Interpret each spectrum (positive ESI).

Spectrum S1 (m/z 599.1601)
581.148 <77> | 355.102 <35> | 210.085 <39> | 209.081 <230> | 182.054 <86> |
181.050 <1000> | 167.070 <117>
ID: Ion formula probably C26H31O16+. Estimated probability 0.53. Eluted at 2.8 min.
Peak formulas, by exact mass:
  167.070: C9H11O3+
  181.050: C9H9O4+
  209.081: C11H13O4+
  581.148: C26H29O15+ loss of H2O

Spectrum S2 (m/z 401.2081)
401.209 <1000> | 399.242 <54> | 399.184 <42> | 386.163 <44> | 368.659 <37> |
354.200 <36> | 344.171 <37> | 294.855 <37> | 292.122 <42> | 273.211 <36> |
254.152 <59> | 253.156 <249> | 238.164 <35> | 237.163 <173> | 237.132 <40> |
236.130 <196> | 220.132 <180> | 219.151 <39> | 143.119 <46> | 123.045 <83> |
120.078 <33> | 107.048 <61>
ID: Ion C22H29N2O5+, likely [M+H]+ of C22H28N2O5; structure open. Class: Phenols. A better scan would help confirm this. Estimated probability 0.92. Eluted at 2.9 min.
Peak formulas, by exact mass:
  107.048: C7H7O+
  123.045: C7H7O2+
  143.119: C7H15N2O+
  219.151: C13H19N2O+
  220.132: C13H18NO2+
  236.130: C13H18NO3+
  237.163: C18H21+
  254.152: C17H20NO+
  401.209: precursor
Candidates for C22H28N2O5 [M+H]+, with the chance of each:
  O=C(CCc1ccc(O)cc1)NCCCCNC(=O)CCc1ccc(O)c(O)c1 (in silico), p=20%
  none of these, p=80%

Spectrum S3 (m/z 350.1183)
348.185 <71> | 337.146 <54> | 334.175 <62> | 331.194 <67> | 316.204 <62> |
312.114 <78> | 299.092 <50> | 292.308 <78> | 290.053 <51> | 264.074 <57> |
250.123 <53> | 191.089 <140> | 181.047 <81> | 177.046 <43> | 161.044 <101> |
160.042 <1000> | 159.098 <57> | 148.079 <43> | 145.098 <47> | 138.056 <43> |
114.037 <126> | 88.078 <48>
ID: Tentatively Ampicillin, CC1(C)SC2C(NC(=O)C(N)c3ccccc3)C(=O)N2C1C(=O)O or a related isomer (C16H19N3O4S, [M+H]+). A better scan would help confirm this. Estimated probability 0.54. Eluted at 2.8 min.
Peak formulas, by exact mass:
  114.037: C5H8NS+
  145.098: C6H13N2O2+
  148.079: C6H14NOS+
  160.042: C6H10NO2S+
  191.089: C12H15S+
  250.123: C14H20NOS+ loss of C2N2O3
  264.074: C15H10N3O2+ loss of CH10O2S
Candidates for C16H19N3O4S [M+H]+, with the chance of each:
  Ampicillin, CC1(C)SC2C(NC(=O)C(N)c3ccccc3)C(=O)N2C1C(=O)O, p=54%
  Penicillin T, CC1(C)SC2C(NC(=O)Cc3ccc(N)cc3)C(=O)N2C1C(=O)O, p=6%
  none of these, p=40%

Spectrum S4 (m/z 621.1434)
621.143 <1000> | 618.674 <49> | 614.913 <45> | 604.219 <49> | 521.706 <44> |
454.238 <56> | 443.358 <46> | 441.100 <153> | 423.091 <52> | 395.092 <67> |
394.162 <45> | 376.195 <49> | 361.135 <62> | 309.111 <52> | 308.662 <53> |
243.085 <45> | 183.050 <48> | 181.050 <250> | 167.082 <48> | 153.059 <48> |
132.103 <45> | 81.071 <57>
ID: Ion formula probably C26H30NaO16+. A better scan would help confirm this. Eluted at 2.8 min.

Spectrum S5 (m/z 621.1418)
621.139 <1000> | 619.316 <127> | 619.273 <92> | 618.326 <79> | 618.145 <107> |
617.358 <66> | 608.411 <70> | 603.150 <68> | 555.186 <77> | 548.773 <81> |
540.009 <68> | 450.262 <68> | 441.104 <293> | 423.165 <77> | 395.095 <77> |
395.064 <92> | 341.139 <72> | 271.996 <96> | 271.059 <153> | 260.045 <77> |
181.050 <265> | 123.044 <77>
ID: Ion formula probably C26H30NaO16+. A better scan would help confirm this. Estimated probability 0.77. Eluted at 2.9 min.
Peak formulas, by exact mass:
  123.044: C7H7O2+
  181.050: C9H9O4+
  621.139: precursor

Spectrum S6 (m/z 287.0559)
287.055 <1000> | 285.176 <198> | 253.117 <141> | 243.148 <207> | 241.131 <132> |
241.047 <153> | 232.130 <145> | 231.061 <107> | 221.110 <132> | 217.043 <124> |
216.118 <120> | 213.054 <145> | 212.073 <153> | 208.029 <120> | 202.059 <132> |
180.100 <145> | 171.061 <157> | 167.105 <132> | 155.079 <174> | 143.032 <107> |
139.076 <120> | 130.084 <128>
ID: Ion formula probably C15H11O6+. Much of the strong signal is not assigned to this ion. Eluted at 2.9 min.

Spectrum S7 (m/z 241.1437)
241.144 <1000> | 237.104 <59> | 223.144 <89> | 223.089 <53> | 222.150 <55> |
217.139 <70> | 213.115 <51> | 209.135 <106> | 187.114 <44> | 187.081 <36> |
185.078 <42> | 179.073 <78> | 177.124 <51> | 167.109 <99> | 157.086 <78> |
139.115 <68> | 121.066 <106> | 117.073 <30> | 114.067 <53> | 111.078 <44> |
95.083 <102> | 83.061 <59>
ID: The ion is C13H21O4+. A better scan would help confirm this. Eluted at 3.0 min.

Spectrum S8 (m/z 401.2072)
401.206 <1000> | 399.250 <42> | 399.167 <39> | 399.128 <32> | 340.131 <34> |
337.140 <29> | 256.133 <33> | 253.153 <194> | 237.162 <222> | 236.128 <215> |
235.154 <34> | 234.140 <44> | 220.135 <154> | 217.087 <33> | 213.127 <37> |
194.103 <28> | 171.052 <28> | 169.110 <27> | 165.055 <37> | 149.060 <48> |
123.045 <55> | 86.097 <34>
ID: Ion C22H29N2O5+, likely [M+H]+ of C22H28N2O5; structure open. Class: Phenols. A better scan would help confirm this. Estimated probability 0.92. Eluted at 2.8 min.
Peak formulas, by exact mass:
  86.097: C5H12N+
  123.045: C7H7O2+
  149.060: C9H9O2+
  165.055: C9H9O3+
  194.103: C7H16NO5+
  213.127: C15H17O+
  217.087: C13H13O3+
  235.154: C11H23O5+
  236.128: C13H18NO3+
  253.153: C13H21N2O3+
  256.133: C16H18NO2+
  337.140: C21H21O4+ loss of CH8N2O
  401.206: precursor
Candidates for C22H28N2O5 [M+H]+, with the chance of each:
  O=C(CCc1ccc(O)cc1)NCCCCNC(=O)CCc1ccc(O)c(O)c1 (in silico), p=20%
  none of these, p=80%

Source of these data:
Source: Mus musculus
Instrument: maXis
Study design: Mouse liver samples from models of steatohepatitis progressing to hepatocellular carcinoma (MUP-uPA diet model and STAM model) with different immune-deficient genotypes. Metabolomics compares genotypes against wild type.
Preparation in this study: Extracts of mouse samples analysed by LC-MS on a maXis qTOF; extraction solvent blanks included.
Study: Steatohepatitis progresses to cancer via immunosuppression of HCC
Keywords: HCC, NAFLD, NASH
Repository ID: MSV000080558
